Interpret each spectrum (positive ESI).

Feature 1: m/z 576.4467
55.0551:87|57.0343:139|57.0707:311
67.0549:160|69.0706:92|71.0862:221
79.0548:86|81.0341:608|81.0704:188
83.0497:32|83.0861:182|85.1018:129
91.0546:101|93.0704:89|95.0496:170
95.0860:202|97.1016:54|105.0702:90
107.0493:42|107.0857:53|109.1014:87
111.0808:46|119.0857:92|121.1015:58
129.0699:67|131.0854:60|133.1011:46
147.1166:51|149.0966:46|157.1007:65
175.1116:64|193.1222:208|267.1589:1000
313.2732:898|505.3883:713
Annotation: Best ion formula, uncertain: C31H62NO8+. Collision energy 27.5.
Annotated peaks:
- 55.0551: C4H7+
- 57.0343: C3H5O+
- 57.0707: C4H9+
- 67.0549: C5H7+
- 69.0706: C5H9+
- 71.0862: C5H11+
- 79.0548: C6H7+
- 81.0341: C5H5O+
- 81.0704: C6H9+
- 83.0861: C6H11+
- 85.1018: C6H13+
- 91.0546: C7H7+
- 93.0704: C7H9+
- 95.0496: C6H7O+
- 95.0860: C7H11+
- 97.1016: C7H13+
- 105.0702: C8H9+
- 107.0493: C7H7O+
- 107.0857: C8H11+
- 109.1014: C8H13+
- 111.0808: C7H11O+
- 119.0857: C9H11+
- 121.1015: C9H13+
- 129.0699: C10H9+
- 131.0854: C10H11+
- 133.1011: C10H13+
- 147.1166: C11H15+
- 149.0966: C10H13O+
- 157.1007: C12H13+
- 175.1116: C12H15O+
- 193.1222: C12H17O2+
- 267.1589: C15H23O4+
- 313.2732: C19H37O3+
- 505.3883: C31H53O5+

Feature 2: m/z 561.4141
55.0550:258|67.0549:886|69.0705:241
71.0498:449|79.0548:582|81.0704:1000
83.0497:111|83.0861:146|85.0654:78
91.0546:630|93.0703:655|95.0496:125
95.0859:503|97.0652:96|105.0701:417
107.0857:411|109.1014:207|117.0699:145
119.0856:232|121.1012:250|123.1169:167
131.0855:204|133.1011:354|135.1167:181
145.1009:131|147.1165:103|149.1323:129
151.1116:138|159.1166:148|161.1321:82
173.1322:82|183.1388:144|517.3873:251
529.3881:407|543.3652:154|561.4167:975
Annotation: Best ion formula, uncertain: C34H57O6+. Collision energy 27.5.
Annotated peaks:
- 55.0550: C4H7+
- 67.0549: C5H7+
- 69.0705: C5H9+
- 71.0498: C4H7O+
- 79.0548: C6H7+
- 81.0704: C6H9+
- 83.0497: C5H7O+
- 83.0861: C6H11+
- 85.0654: C5H9O+
- 91.0546: C7H7+
- 93.0703: C7H9+
- 95.0496: C6H7O+
- 95.0859: C7H11+
- 97.0652: C6H9O+
- 105.0701: C8H9+
- 107.0857: C8H11+
- 109.1014: C8H13+
- 117.0699: C9H9+
- 119.0856: C9H11+
- 121.1012: C9H13+
- 123.1169: C9H15+
- 131.0855: C10H11+
- 133.1011: C10H13+
- 135.1167: C10H15+
- 145.1009: C11H13+
- 147.1165: C11H15+
- 149.1323: C11H17+
- 151.1116: C10H15O+
- 159.1166: C12H15+
- 161.1321: C12H17+
- 173.1322: C13H17+
- 183.1388: C11H19O2+
- 529.3881: C33H53O5+
- 561.4167: precursor

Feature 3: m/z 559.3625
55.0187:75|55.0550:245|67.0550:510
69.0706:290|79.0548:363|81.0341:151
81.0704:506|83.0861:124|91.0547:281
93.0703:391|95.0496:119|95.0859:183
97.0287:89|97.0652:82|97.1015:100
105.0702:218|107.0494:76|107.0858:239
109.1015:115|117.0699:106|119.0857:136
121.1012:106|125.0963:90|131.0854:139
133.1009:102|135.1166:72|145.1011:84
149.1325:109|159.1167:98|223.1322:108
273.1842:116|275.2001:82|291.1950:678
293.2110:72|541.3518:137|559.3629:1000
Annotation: Best ion formula, uncertain: C33H51O7+. Collision energy 27.5.
Annotated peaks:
- 55.0187: C3H3O+
- 55.0550: C4H7+
- 67.0550: C5H7+
- 69.0706: C5H9+
- 79.0548: C6H7+
- 81.0341: C5H5O+
- 81.0704: C6H9+
- 83.0861: C6H11+
- 91.0547: C7H7+
- 93.0703: C7H9+
- 95.0496: C6H7O+
- 95.0859: C7H11+
- 97.0287: C5H5O2+
- 97.0652: C6H9O+
- 97.1015: C7H13+
- 105.0702: C8H9+
- 107.0494: C7H7O+
- 107.0858: C8H11+
- 109.1015: C8H13+
- 117.0699: C9H9+
- 119.0857: C9H11+
- 121.1012: C9H13+
- 125.0963: C8H13O+
- 131.0854: C10H11+
- 133.1009: C10H13+
- 135.1166: C10H15+
- 145.1011: C11H13+
- 149.1325: C11H17+
- 159.1167: C12H15+
- 223.1322: C13H19O3+
- 275.2001: C18H27O2+
- 291.1950: C18H27O3+
- 293.2110: C18H29O3+
- 541.3518: C33H49O6+
- 559.3629: precursor

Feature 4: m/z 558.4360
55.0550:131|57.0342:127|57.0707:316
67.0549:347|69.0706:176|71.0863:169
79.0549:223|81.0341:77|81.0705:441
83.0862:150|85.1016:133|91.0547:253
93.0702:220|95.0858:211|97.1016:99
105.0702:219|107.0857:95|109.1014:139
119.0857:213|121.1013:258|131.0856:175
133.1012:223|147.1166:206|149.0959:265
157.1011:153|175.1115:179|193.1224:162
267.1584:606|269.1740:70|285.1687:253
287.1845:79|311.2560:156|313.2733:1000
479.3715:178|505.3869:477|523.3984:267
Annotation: Best ion formula, uncertain: C31H60NO7+. This spectrum alone may not be enough to confirm it. Collision energy 27.5.
Annotated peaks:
- 55.0550: C4H7+
- 57.0342: C3H5O+
- 57.0707: C4H9+
- 67.0549: C5H7+
- 69.0706: C5H9+
- 71.0863: C5H11+
- 79.0549: C6H7+
- 81.0341: C5H5O+
- 81.0705: C6H9+
- 83.0862: C6H11+
- 85.1016: C6H13+
- 91.0547: C7H7+
- 93.0702: C7H9+
- 95.0858: C7H11+
- 97.1016: C7H13+
- 105.0702: C8H9+
- 107.0857: C8H11+
- 109.1014: C8H13+
- 119.0857: C9H11+
- 121.1013: C9H13+
- 131.0856: C10H11+
- 133.1012: C10H13+
- 147.1166: C11H15+
- 149.0959: C10H13O+
- 157.1011: C12H13+
- 175.1115: C12H15O+
- 193.1224: C12H17O2+
- 313.2733: C19H37O3+
- 523.3984: C31H55O6+

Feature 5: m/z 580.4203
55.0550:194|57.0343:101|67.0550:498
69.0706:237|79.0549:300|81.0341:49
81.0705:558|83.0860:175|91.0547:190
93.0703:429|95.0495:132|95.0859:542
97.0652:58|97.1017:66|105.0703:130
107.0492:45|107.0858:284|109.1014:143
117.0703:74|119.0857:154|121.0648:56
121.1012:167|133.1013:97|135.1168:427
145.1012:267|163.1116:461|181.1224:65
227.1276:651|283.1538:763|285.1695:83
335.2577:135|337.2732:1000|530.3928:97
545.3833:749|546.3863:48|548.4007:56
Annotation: Best ion formula, uncertain: C33H58NO7+. Collision energy 27.5.
Annotated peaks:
- 55.0550: C4H7+
- 57.0343: C3H5O+
- 67.0550: C5H7+
- 69.0706: C5H9+
- 79.0549: C6H7+
- 81.0341: C5H5O+
- 81.0705: C6H9+
- 83.0860: C6H11+
- 91.0547: C7H7+
- 93.0703: C7H9+
- 95.0495: C6H7O+
- 95.0859: C7H11+
- 97.0652: C6H9O+
- 97.1017: C7H13+
- 105.0703: C8H9+
- 107.0492: C7H7O+
- 107.0858: C8H11+
- 109.1014: C8H13+
- 117.0703: C9H9+
- 119.0857: C9H11+
- 121.0648: C8H9O+
- 121.1012: C9H13+
- 133.1013: C10H13+
- 135.1168: C10H15+
- 145.1012: C11H13+
- 163.1116: C11H15O+
- 181.1224: C11H17O2+
- 227.1276: C12H19O4+
- 283.1538: C15H23O5+
- 285.1695: C15H25O5+
- 335.2577: C21H35O3+
- 337.2732: C21H37O3+
- 545.3833: C33H53O6+

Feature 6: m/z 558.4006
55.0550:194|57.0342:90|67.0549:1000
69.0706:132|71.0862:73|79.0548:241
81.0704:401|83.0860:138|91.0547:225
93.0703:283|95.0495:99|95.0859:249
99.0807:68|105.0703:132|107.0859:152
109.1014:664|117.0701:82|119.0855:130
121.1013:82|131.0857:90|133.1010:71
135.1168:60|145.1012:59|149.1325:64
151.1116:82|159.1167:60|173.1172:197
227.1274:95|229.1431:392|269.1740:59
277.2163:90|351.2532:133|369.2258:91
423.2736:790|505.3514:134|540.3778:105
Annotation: Best ion formula, uncertain: C30H56NO8+. This spectrum alone may not be enough to confirm it. Collision energy 27.5.
Annotated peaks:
- 55.0550: C4H7+
- 57.0342: C3H5O+
- 67.0549: C5H7+
- 69.0706: C5H9+
- 71.0862: C5H11+
- 79.0548: C6H7+
- 81.0704: C6H9+
- 83.0860: C6H11+
- 91.0547: C7H7+
- 93.0703: C7H9+
- 95.0495: C6H7O+
- 95.0859: C7H11+
- 99.0807: C6H11O+
- 105.0703: C8H9+
- 107.0859: C8H11+
- 109.1014: C8H13+
- 117.0701: C9H9+
- 119.0855: C9H11+
- 121.1013: C9H13+
- 131.0857: C10H11+
- 133.1010: C10H13+
- 135.1168: C10H15+
- 145.1012: C11H13+
- 149.1325: C11H17+
- 151.1116: C10H15O+
- 159.1167: C12H15+
- 173.1172: C9H17O3+
- 227.1274: C12H19O4+
- 229.1431: C12H21O4+
- 277.2163: C18H29O2+
- 351.2532: C21H35O4+
- 505.3514: C30H49O6+

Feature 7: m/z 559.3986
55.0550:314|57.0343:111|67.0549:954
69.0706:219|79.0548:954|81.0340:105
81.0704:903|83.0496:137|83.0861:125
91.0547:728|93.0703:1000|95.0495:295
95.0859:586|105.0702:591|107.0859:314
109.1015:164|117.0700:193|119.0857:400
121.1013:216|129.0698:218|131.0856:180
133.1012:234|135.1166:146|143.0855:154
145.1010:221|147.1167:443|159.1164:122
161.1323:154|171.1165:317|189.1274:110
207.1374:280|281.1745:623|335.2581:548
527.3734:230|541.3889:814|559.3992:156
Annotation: Best ion formula, uncertain: C34H55O6+. Collision energy 27.5.
Annotated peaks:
- 55.0550: C4H7+
- 57.0343: C3H5O+
- 67.0549: C5H7+
- 69.0706: C5H9+
- 79.0548: C6H7+
- 81.0340: C5H5O+
- 81.0704: C6H9+
- 83.0496: C5H7O+
- 83.0861: C6H11+
- 91.0547: C7H7+
- 93.0703: C7H9+
- 95.0495: C6H7O+
- 95.0859: C7H11+
- 105.0702: C8H9+
- 107.0859: C8H11+
- 109.1015: C8H13+
- 117.0700: C9H9+
- 119.0857: C9H11+
- 121.1013: C9H13+
- 129.0698: C10H9+
- 131.0856: C10H11+
- 133.1012: C10H13+
- 135.1166: C10H15+
- 143.0855: C11H11+
- 145.1010: C11H13+
- 147.1167: C11H15+
- 159.1164: C12H15+
- 161.1323: C12H17+
- 171.1165: C13H15+
- 189.1274: C13H17O+
- 207.1374: C13H19O2+
- 281.1745: C16H25O4+
- 335.2581: C21H35O3+
- 527.3734: C33H51O5+
- 541.3889: C34H53O5+
- 559.3992: precursor

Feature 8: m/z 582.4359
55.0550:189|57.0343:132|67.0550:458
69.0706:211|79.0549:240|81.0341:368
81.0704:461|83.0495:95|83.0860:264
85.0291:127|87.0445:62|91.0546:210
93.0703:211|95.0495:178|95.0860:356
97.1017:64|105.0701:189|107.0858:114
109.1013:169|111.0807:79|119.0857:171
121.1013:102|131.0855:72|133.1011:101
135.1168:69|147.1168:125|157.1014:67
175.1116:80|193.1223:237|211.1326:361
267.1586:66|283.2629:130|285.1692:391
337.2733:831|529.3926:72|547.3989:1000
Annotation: Best ion formula, uncertain: C33H60NO7+. Collision energy 27.5.
Annotated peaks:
- 55.0550: C4H7+
- 57.0343: C3H5O+
- 67.0550: C5H7+
- 69.0706: C5H9+
- 79.0549: C6H7+
- 81.0341: C5H5O+
- 81.0704: C6H9+
- 83.0495: C5H7O+
- 83.0860: C6H11+
- 85.0291: C4H5O2+
- 87.0445: C4H7O2+
- 91.0546: C7H7+
- 93.0703: C7H9+
- 95.0495: C6H7O+
- 95.0860: C7H11+
- 97.1017: C7H13+
- 105.0701: C8H9+
- 107.0858: C8H11+
- 109.1013: C8H13+
- 111.0807: C7H11O+
- 119.0857: C9H11+
- 121.1013: C9H13+
- 131.0855: C10H11+
- 133.1011: C10H13+
- 135.1168: C10H15+
- 147.1168: C11H15+
- 157.1014: C12H13+
- 175.1116: C12H15O+
- 193.1223: C12H17O2+
- 211.1326: C12H19O3+
- 267.1586: C15H23O4+
- 283.2629: C18H35O2+
- 285.1692: C15H25O5+
- 337.2733: C21H37O3+
- 547.3989: C33H55O6+

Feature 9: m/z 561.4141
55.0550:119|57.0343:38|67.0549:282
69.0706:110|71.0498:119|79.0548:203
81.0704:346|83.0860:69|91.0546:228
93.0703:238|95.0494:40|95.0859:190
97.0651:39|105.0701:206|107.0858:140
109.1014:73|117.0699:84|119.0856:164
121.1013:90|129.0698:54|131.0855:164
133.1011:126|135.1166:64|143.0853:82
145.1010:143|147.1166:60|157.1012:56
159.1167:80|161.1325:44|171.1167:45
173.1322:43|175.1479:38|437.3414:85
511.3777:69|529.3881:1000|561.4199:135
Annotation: Best ion formula, uncertain: C34H57O6+. Collision energy 27.5.
Annotated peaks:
- 55.0550: C4H7+
- 67.0549: C5H7+
- 69.0706: C5H9+
- 71.0498: C4H7O+
- 79.0548: C6H7+
- 81.0704: C6H9+
- 83.0860: C6H11+
- 91.0546: C7H7+
- 93.0703: C7H9+
- 95.0494: C6H7O+
- 95.0859: C7H11+
- 105.0701: C8H9+
- 107.0858: C8H11+
- 109.1014: C8H13+
- 117.0699: C9H9+
- 119.0856: C9H11+
- 121.1013: C9H13+
- 129.0698: C10H9+
- 131.0855: C10H11+
- 133.1011: C10H13+
- 135.1166: C10H15+
- 143.0853: C11H11+
- 145.1010: C11H13+
- 147.1166: C11H15+
- 157.1012: C12H13+
- 159.1167: C12H15+
- 161.1325: C12H17+
- 171.1167: C13H15+
- 173.1322: C13H17+
- 511.3777: C33H51O4+
- 529.3881: C33H53O5+
- 561.4199: precursor

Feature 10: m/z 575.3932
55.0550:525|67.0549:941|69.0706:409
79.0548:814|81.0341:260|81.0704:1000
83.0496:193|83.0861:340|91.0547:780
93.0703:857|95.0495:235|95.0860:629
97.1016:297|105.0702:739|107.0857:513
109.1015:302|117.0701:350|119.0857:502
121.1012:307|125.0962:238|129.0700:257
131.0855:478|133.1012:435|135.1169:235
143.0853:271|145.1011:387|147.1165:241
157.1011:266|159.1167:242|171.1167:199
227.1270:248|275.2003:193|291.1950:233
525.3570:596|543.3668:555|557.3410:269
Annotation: Ion C34H55O7+, likely [M+H]+ of C34H54O7; structure open. Collision energy 27.5.
Annotated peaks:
- 55.0550: C4H7+
- 67.0549: C5H7+
- 69.0706: C5H9+
- 79.0548: C6H7+
- 81.0341: C5H5O+
- 81.0704: C6H9+
- 83.0496: C5H7O+
- 83.0861: C6H11+
- 91.0547: C7H7+
- 93.0703: C7H9+
- 95.0495: C6H7O+
- 95.0860: C7H11+
- 97.1016: C7H13+
- 105.0702: C8H9+
- 107.0857: C8H11+
- 109.1015: C8H13+
- 117.0701: C9H9+
- 119.0857: C9H11+
- 121.1012: C9H13+
- 125.0962: C8H13O+
- 129.0700: C10H9+
- 131.0855: C10H11+
- 133.1012: C10H13+
- 135.1169: C10H15+
- 143.0853: C11H11+
- 145.1011: C11H13+
- 147.1165: C11H15+
- 157.1011: C12H13+
- 159.1167: C12H15+
- 171.1167: C13H15+
- 275.2003: C18H27O2+
- 291.1950: C18H27O3+
- 525.3570: C33H49O5+

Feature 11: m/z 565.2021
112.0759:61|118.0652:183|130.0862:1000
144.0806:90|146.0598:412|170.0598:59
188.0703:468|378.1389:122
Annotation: Candidate ion formulas, none certain: C26H33N2O12+ (score 0.61, explains 91%). If C26H33N2O12+: assigned ions: 378.1389 C15H24NO10+, 188.0703 C11H10NO2+, 170.0598 C11H8NO+, 146.0598 C9H8NO+, 144.0806 C10H10N+, 130.0862 C6H12NO2+, 118.0652 C8H8N+, 112.0759 C6H10NO+. Collision energy 27.5.

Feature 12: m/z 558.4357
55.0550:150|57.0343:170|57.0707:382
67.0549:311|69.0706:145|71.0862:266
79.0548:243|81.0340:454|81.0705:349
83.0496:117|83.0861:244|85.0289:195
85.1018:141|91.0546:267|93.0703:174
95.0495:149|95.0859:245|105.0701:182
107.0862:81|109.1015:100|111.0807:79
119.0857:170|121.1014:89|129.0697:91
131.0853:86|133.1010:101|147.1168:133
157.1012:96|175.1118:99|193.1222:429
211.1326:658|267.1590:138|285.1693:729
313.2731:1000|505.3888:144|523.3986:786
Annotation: Best ion formula, uncertain: C31H60NO7+. Collision energy 27.5.
Annotated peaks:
- 55.0550: C4H7+
- 57.0343: C3H5O+
- 57.0707: C4H9+
- 67.0549: C5H7+
- 69.0706: C5H9+
- 71.0862: C5H11+
- 79.0548: C6H7+
- 81.0340: C5H5O+
- 81.0705: C6H9+
- 83.0496: C5H7O+
- 83.0861: C6H11+
- 85.0289: C4H5O2+
- 85.1018: C6H13+
- 91.0546: C7H7+
- 93.0703: C7H9+
- 95.0495: C6H7O+
- 95.0859: C7H11+
- 105.0701: C8H9+
- 107.0862: C8H11+
- 109.1015: C8H13+
- 111.0807: C7H11O+
- 119.0857: C9H11+
- 121.1014: C9H13+
- 129.0697: C10H9+
- 131.0853: C10H11+
- 133.1010: C10H13+
- 147.1168: C11H15+
- 157.1012: C12H13+
- 175.1118: C12H15O+
- 193.1222: C12H17O2+
- 211.1326: C12H19O3+
- 267.1590: C15H23O4+
- 285.1693: C15H25O5+
- 313.2731: C19H37O3+
- 505.3888: C31H53O5+
- 523.3986: C31H55O6+

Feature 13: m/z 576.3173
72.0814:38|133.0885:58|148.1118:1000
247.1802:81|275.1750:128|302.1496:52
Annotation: Best ion formula, uncertain: C32H42N5O5+. Collision energy 27.5.
Annotated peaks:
- 148.1118: C10H14N+
- 247.1802: C15H23N2O+
- 275.1750: C16H23N2O2+
- 302.1496: C16H20N3O3+

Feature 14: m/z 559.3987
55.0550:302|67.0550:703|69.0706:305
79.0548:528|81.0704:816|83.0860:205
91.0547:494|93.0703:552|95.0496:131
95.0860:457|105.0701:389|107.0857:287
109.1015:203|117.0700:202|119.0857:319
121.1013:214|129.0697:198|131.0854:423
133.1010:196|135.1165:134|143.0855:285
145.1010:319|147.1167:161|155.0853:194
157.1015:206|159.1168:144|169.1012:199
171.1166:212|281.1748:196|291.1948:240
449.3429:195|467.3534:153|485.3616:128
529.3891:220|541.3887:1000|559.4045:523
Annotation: Precursor loses H2O to 541.3887, CH2O to 529.3891. Small ions: 171.1166 C13H15+, 169.1012 C13H13+, 159.1168 C12H15+, 157.1015 C12H13+, 155.0853 C12H11+, 147.1167 C11H15+, 145.1010 C11H13+, 143.0855 C11H11+, 133.1010 C10H13+, 131.0854 C10H11+, 129.0697 C10H9+, 121.1013 C9H13+, 119.0857 C9H11+, 117.0700 C9H9+, 109.1015 C8H13+, 107.0857 C8H11+, 105.0701 C8H9+, 95.0860 C7H11+, 95.0496 C6H7O+, 93.0703 C7H9+, 91.0547 C7H7+, 83.0860 C6H11+, 81.0704 C6H9+, 79.0548 C6H7+. Collision energy 27.5.

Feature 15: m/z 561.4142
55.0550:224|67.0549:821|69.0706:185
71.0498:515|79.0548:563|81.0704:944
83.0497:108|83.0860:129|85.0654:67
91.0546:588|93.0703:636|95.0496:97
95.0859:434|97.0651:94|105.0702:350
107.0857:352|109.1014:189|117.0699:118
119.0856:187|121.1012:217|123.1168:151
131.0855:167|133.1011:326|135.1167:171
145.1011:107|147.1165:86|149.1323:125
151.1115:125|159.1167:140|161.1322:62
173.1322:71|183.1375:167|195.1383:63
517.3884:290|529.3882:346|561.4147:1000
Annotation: Best ion formula, uncertain: C34H57O6+. Collision energy 27.5.
Annotated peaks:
- 55.0550: C4H7+
- 67.0549: C5H7+
- 69.0706: C5H9+
- 71.0498: C4H7O+
- 79.0548: C6H7+
- 81.0704: C6H9+
- 83.0497: C5H7O+
- 83.0860: C6H11+
- 85.0654: C5H9O+
- 91.0546: C7H7+
- 93.0703: C7H9+
- 95.0496: C6H7O+
- 95.0859: C7H11+
- 97.0651: C6H9O+
- 105.0702: C8H9+
- 107.0857: C8H11+
- 109.1014: C8H13+
- 117.0699: C9H9+
- 119.0856: C9H11+
- 121.1012: C9H13+
- 123.1168: C9H15+
- 131.0855: C10H11+
- 133.1011: C10H13+
- 135.1167: C10H15+
- 145.1011: C11H13+
- 147.1165: C11H15+
- 149.1323: C11H17+
- 151.1115: C10H15O+
- 159.1167: C12H15+
- 161.1322: C12H17+
- 173.1322: C13H17+
- 183.1375: C11H19O2+
- 195.1383: C12H19O2+
- 517.3884: C32H53O5+
- 529.3882: C33H53O5+
- 561.4147: precursor

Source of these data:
Species named by the depositors: Ziziphus jujuba
MS platform: Q Exactive
Data set: Reference metabolome of Ziziphus jujuba, several tissues, redundant spectra removed
